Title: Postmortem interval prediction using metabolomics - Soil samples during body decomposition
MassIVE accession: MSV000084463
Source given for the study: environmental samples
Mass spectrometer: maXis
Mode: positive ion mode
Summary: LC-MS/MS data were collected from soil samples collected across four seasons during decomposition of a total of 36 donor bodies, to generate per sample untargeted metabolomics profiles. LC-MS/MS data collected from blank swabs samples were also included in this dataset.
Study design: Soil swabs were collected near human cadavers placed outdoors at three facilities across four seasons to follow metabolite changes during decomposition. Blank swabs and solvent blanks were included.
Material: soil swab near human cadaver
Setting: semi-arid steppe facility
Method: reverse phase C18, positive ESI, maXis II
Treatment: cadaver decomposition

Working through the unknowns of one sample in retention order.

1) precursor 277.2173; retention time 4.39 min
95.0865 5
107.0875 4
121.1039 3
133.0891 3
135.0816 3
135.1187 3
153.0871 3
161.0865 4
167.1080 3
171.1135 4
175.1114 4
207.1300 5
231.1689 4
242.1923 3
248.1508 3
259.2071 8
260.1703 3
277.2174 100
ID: Best ion formula, uncertain: C18H29O2+.

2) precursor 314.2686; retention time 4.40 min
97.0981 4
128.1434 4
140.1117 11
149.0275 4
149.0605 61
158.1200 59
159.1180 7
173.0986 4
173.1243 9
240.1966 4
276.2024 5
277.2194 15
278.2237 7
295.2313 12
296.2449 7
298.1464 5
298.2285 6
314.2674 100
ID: Best ion formula, uncertain: C18H36NO3+.

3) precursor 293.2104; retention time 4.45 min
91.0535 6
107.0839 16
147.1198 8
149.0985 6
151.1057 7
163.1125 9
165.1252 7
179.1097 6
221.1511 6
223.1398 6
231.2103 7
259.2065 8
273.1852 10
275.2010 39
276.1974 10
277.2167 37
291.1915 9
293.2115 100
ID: Ion formula C18H29O3+; adduct and structure open.

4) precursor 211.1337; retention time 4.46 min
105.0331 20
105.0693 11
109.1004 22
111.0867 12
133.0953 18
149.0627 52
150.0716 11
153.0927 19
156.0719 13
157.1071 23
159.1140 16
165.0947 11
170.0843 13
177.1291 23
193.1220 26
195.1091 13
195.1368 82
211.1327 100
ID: Best ion formula, uncertain: C12H19O3+.

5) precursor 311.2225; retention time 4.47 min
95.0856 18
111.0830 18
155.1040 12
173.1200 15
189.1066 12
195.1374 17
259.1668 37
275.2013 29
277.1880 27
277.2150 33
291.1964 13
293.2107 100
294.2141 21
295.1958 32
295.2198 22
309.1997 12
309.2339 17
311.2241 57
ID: Best ion formula, uncertain: C18H31O4+.

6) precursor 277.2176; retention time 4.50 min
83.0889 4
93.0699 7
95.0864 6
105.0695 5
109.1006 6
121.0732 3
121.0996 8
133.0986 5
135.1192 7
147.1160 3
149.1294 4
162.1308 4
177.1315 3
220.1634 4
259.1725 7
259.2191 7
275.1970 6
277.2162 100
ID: Best ion formula, uncertain: C18H29O2+.

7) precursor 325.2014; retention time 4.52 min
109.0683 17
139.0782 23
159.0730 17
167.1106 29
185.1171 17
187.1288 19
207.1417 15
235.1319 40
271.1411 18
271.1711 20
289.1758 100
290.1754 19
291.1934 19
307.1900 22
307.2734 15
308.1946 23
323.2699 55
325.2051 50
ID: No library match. No confident formula. Neutral losses: H2O to 307.1900, 3 H2O to 271.1711.

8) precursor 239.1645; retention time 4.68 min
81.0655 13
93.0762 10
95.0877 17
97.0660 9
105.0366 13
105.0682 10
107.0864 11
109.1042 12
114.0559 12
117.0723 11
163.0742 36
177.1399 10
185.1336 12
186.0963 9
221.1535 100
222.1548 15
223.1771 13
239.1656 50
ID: Best ion formula, uncertain: C14H23O3+.
